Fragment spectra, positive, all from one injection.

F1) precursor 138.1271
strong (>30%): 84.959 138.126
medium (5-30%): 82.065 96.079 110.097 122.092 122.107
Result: Ion C9H16N+, likely [M+H]+ of C9H15N; structure open. Observed at 292 s.

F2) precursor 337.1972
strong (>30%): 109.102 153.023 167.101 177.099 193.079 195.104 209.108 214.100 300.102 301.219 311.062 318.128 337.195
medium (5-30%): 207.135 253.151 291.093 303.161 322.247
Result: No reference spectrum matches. Formula: undetermined. Losses from the precursor: HCl to 301.219. By mass alone: 109.102 C8H13+. Observed at 294 s.

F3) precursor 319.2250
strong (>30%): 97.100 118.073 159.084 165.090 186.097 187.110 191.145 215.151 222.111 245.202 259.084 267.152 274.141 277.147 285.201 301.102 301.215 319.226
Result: Ion formula probably C20H31O3+. Some main peaks are unassigned, so the spectrum may be mixed. Observed at 281 s.

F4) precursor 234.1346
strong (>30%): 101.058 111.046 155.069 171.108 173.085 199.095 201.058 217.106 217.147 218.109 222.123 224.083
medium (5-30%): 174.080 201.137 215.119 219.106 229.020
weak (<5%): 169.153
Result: Ion formula probably C10H20NO5+. Observed at 270 s.

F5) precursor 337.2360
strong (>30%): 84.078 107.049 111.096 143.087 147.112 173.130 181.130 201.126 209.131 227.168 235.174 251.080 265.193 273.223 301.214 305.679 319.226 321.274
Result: Ion C20H33O4+, likely [M+H]+ of C20H32O4; structure open. Some main peaks are unassigned, so the spectrum may be mixed. Observed at 282 s.

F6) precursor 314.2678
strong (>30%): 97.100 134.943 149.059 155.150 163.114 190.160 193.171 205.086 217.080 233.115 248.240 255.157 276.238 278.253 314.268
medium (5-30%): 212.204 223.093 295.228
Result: Ion formula probably C18H36NO3+. Some main peaks are unassigned, so the spectrum may be mixed. Observed at 280 s.

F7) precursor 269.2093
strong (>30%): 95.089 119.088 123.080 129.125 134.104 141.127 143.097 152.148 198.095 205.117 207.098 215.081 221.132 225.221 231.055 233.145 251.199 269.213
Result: Ion formula probably C16H29O3+. This scan alone may not settle the call. Some main peaks are unassigned, so the spectrum may be mixed. Observed at 284 s.

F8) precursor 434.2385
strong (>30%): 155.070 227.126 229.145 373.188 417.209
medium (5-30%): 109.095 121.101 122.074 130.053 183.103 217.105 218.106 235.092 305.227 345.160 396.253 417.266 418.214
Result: The ion is C20H36NO9+. This scan alone may not settle the call. Some main peaks are unassigned, so the spectrum may be mixed. Observed at 283 s.

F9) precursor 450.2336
strong (>30%): 155.070 [C8H11O3+] 433.207 [C20H33O10+]
medium (5-30%): 173.079 [C8H13O4+] 217.106 [C10H17O5+] 389.179 [C18H29O9+] 434.211 450.234 [C20H36NO10+ precursor]
weak (<5%): 111.042 125.094 156.074 218.112 227.132 261.132 345.154 346.152 433.266 434.261 435.213
Result: [M+NH4]+ of C20H32O10, probably 1,4,7,14,17,20-hexaoxacyclohexacosane-8,13,21,26-tetrone, O=C1CCCCC(=O)OCCOCCOC(=O)CCCCC(=O)OCCOCCO1. Observed at 246 s.
Ranked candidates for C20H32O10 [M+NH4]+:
- 1,4,7,14,17,20-hexaoxacyclohexacosane-8,13,21,26-tetrone, O=C1CCCCC(=O)OCCOCCOC(=O)CCCCC(=O)OCCOCCO1 (72%)
- something else (28%)

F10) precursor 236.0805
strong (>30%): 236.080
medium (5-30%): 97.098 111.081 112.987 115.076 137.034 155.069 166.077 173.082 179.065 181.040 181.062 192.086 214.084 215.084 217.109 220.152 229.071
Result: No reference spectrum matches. Formula: undetermined. By mass alone: 115.076 C6H11O2+. Observed at 253 s.

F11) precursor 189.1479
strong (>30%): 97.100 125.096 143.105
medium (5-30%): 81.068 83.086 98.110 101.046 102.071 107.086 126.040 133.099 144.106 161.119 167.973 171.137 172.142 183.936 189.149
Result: The ion is C10H21O3+. This scan alone may not settle the call. Observed at 246 s.

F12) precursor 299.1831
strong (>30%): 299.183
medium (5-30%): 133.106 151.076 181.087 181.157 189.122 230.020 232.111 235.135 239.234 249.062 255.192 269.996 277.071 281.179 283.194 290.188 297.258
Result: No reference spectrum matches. Formula: undetermined. Losses from the precursor: CO2 to 255.192. Observed at 287 s.

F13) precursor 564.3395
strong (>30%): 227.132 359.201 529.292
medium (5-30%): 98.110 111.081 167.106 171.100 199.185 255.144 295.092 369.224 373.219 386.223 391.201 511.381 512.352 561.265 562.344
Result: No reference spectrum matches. Formula: undetermined. By mass alone: 111.081 C7H11O+. Observed at 296 s.

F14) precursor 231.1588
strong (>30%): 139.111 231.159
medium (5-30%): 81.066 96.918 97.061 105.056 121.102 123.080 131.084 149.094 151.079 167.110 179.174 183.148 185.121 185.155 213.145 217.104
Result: The ion is C12H23O4+. Observed at 291 s.

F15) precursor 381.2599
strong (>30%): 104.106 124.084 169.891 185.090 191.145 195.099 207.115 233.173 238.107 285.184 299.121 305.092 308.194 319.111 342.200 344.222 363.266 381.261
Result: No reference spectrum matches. Formula: undetermined. By mass alone: 104.106 C5H14NO+. Possible markers: 104.106 (choline). Observed at 289 s.

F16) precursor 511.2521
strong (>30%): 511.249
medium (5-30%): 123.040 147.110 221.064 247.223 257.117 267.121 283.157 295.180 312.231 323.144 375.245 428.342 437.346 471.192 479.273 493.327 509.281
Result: Ion formula probably C24H40NaO10+. Another ion of the same compound would help confirm this. Observed at 265 s.

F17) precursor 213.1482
strong (>30%): 109.100 [C8H13+] 195.136 [C12H19O2+]
medium (5-30%): 110.103 111.079 112.047 121.062 125.098 125.120 127.865 139.073 149.132 [C11H17+] 150.132 151.147 [C11H19+] 153.089 167.144 [C11H19O+] 196.140 197.092 213.148 [C12H21O3+ precursor]
Result: The ion is C12H21O3+. This scan alone may not settle the call. Observed at 303 s.

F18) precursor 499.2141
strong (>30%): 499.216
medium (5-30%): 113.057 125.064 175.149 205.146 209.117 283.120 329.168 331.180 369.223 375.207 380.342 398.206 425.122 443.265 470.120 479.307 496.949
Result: The ion is C22H36NaO11+. Another ion of the same compound would help confirm this. Observed at 259 s.

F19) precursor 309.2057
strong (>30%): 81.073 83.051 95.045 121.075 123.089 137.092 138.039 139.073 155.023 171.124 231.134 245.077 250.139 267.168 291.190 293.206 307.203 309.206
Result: The ion is C18H29O4+. This scan alone may not settle the call. Some main peaks are unassigned, so the spectrum may be mixed. Observed at 250 s.

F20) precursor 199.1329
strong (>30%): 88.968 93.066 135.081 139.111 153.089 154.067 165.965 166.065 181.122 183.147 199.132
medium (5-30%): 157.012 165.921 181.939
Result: Ion formula probably C11H19O3+. Some main peaks are unassigned, so the spectrum may be mixed. Observed at 266 s.

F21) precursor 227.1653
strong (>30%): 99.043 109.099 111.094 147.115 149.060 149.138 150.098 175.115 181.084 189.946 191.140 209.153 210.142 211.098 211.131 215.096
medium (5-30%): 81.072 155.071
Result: The ion is C13H23O3+. This scan alone may not settle the call. Some main peaks are unassigned, so the spectrum may be mixed. Observed at 261 s.

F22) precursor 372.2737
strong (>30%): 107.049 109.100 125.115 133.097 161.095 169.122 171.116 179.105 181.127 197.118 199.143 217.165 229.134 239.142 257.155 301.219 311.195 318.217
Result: Ion formula probably C20H38NO5+. Some main peaks are unassigned, so the spectrum may be mixed. Observed at 281 s.

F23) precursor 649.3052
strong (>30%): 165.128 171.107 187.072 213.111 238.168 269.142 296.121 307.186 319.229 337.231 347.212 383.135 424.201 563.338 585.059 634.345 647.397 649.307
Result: Ion formula probably C30H49O15+. Another ion of the same compound would help confirm this. Some main peaks are unassigned, so the spectrum may be mixed. Observed at 301 s.

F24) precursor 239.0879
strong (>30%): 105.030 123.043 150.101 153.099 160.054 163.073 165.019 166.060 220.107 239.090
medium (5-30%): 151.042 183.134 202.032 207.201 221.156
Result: Ion formula probably C10H16NaO5+. Another ion of the same compound would help confirm this. Observed at 290 s.

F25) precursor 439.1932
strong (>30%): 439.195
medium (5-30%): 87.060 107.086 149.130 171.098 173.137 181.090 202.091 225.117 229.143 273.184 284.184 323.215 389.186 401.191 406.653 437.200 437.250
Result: The ion is C20H32NaO9+. Another ion of the same compound would help confirm this. Observed at 282 s.

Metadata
Study organism: Homo sapiens
Acquired on: maXis
Preparation in this study: Skin swabs extracted and analysed by untargeted LC-MS/MS on a maXis QTOF instrument.
Study: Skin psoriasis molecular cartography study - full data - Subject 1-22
